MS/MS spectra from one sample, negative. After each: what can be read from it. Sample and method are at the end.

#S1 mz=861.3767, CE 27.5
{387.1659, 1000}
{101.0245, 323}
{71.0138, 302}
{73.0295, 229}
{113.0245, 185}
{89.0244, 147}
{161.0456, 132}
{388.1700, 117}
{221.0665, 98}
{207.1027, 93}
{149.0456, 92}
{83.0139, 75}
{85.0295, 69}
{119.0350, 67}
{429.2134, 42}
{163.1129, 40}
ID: Tentative composition C40H61O20-. (p = 0.82).
Assigned peaks: 429.2134 C21H33O9- | 387.1659 C18H27O9- | 221.0665 C8H13O7- | 207.1027 C12H15O3- | 163.1129 C11H15O- | 161.0456 C6H9O5- | 149.0456 C5H9O5- | 119.0350 C4H7O4- | 113.0245 C5H5O3- | 101.0245 C4H5O3- | 89.0244 C3H5O3- | 85.0295 C4H5O2- | 83.0139 C4H3O2- | 73.0295 C3H5O2- | 71.0138 C3H3O2-

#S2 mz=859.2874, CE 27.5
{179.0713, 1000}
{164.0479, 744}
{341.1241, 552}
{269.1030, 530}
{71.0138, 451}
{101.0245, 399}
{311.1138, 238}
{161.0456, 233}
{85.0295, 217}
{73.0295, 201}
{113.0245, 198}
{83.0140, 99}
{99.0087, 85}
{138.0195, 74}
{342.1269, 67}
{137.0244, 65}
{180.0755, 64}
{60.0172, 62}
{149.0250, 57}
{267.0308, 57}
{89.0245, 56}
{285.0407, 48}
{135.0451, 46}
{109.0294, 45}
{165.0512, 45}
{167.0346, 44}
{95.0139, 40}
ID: Tentative composition C38H51O22-. (p = 0.90).
Assigned peaks: 341.1241 C16H21O8- | 311.1138 C15H19O7- | 285.0407 C15H9O6- | 269.1030 C13H17O6- | 179.0713 C10H11O3- | 167.0346 C8H7O4- | 164.0479 C9H8O3-• | 161.0456 C6H9O5- | 149.0250 C8H5O3- | 137.0244 C7H5O3- | 135.0451 C8H7O2- | 113.0245 C5H5O3- | 109.0294 C6H5O2- | 101.0245 C4H5O3- | 99.0087 C4H3O3- | 95.0139 C5H3O2- | 89.0245 C3H5O3- | 85.0295 C4H5O2- | 83.0140 C4H3O2- | 73.0295 C3H5O2- | 71.0138 C3H3O2-

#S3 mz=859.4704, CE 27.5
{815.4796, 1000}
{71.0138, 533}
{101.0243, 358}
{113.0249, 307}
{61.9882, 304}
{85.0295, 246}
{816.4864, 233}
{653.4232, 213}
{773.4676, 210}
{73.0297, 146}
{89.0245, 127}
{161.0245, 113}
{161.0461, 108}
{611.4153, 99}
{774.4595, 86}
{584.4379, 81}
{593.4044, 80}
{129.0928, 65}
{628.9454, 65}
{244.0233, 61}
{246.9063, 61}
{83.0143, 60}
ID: Tentative composition C43H71O17-. (p = 0.76).
Assigned peaks: 815.4796 C42H71O15- | 161.0461 C6H9O5- | 161.0245 C9H5O3- | 129.0928 C7H13O2- | 113.0249 C5H5O3- | 101.0243 C4H5O3- | 89.0245 C3H5O3- | 85.0295 C4H5O2- | 83.0143 C4H3O2- | 73.0297 C3H5O2- | 71.0138 C3H3O2-

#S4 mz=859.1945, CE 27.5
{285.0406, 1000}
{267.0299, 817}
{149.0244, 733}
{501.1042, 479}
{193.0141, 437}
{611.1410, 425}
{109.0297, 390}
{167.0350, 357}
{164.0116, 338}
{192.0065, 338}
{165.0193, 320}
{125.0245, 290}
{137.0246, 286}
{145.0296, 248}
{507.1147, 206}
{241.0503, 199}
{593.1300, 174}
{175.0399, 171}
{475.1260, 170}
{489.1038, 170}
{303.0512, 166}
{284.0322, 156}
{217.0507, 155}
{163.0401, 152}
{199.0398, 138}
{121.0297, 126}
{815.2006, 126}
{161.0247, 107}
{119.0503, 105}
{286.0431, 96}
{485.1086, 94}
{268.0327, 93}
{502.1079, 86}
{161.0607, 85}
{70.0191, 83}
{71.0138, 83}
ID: Tentative composition C39H39O22-. (p = 0.89).
Assigned peaks: 611.1410 C30H27O14- | 593.1300 C30H25O13- | 507.1147 C23H23O13- | 501.1042 C24H21O12- | 489.1038 C23H21O12- | 485.1086 C24H21O11- | 475.1260 C23H23O11- | 303.0512 C15H11O7- | 285.0406 C15H9O6- | 241.0503 C14H9O4- | 217.0507 C12H9O4- | 199.0398 C12H7O3- | 193.0141 C9H5O5- | 175.0399 C10H7O3- | 167.0350 C8H7O4- | 165.0193 C8H5O4- | 163.0401 C9H7O3- | 161.0607 C10H9O2- | 161.0247 C9H5O3- | 149.0244 C8H5O3- | 145.0296 C9H5O2- | 137.0246 C7H5O3- | 125.0245 C6H5O3- | 121.0297 C7H5O2- | 119.0503 C8H7O- | 109.0297 C6H5O2- | 71.0138 C3H3O2-

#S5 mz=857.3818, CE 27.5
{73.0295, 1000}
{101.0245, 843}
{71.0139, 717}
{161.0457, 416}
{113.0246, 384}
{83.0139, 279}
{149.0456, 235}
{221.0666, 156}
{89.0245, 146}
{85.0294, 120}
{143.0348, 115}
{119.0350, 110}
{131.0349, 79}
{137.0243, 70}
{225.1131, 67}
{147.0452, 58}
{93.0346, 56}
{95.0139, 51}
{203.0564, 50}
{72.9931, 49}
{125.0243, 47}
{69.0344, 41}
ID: Tentative composition C41H61O19-. (p = 0.78).
Assigned peaks: 225.1131 C12H17O4- | 221.0666 C8H13O7- | 203.0564 C8H11O6- | 161.0457 C6H9O5- | 149.0456 C5H9O5- | 147.0452 C9H7O2- | 143.0348 C6H7O4- | 137.0243 C7H5O3- | 131.0349 C5H7O4- | 125.0243 C6H5O3- | 119.0350 C4H7O4- | 113.0246 C5H5O3- | 101.0245 C4H5O3- | 95.0139 C5H3O2- | 93.0346 C6H5O- | 89.0245 C3H5O3- | 85.0294 C4H5O2- | 83.0139 C4H3O2- | 73.0295 C3H5O2- | 72.9931 C2HO3- | 71.0139 C3H3O2- | 69.0344 C4H5O-

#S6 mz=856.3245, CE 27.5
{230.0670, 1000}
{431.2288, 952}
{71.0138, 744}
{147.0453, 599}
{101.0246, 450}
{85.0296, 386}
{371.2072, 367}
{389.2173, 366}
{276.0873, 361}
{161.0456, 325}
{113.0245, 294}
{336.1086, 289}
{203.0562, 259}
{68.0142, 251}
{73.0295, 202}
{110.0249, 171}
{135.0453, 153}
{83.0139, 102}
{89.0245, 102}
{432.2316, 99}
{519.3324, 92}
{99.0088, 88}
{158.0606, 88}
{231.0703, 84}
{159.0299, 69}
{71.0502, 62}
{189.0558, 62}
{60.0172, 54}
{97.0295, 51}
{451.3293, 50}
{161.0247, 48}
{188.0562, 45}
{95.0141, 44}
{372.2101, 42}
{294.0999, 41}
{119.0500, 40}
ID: By mass alone: 113.0245 C5H5O3-, 110.0249 C5H4NO2-, 101.0246 C4H5O3-, 99.0088 C4H3O3-, 97.0295 C5H5O2-, 89.0245 C3H5O3-, 85.0296 C4H5O2-, 83.0139 C4H3O2-, 73.0295 C3H5O2-, 71.0502 C4H7O-, 71.0138 C3H3O2-, 68.0142 C3H2NO-. Possible markers: 113.0245 (hexuronic acid or hexose fragment). Formula: undetermined. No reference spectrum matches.

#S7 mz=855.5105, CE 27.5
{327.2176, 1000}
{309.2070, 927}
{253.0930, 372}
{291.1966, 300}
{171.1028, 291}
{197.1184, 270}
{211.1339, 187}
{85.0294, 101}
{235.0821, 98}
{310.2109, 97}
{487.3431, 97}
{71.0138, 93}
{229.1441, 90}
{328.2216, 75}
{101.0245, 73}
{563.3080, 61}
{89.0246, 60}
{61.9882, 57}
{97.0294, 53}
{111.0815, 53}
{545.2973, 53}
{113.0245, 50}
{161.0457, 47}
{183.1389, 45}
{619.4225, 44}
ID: By mass alone: 171.1028 C9H15O3-, 111.0815 C7H11O-, 101.0245 C4H5O3-, 97.0294 C5H5O2-, 89.0246 C3H5O3-, 85.0294 C4H5O2-, 71.0138 C3H3O2-. Formula: undetermined. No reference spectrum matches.

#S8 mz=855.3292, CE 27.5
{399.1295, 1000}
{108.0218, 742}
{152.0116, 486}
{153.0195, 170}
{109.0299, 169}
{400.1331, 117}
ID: Tentative composition C40H55O20-. (p = 0.79).
Assigned peaks: 399.1295 C18H23O10- | 153.0195 C7H5O4- | 152.0116 C7H4O4-• | 109.0299 C6H5O2- | 108.0218 C6H4O2-•

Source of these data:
Organism listed for the study: Perilla frutescens
Mass spectrometer: Q Exactive
Title: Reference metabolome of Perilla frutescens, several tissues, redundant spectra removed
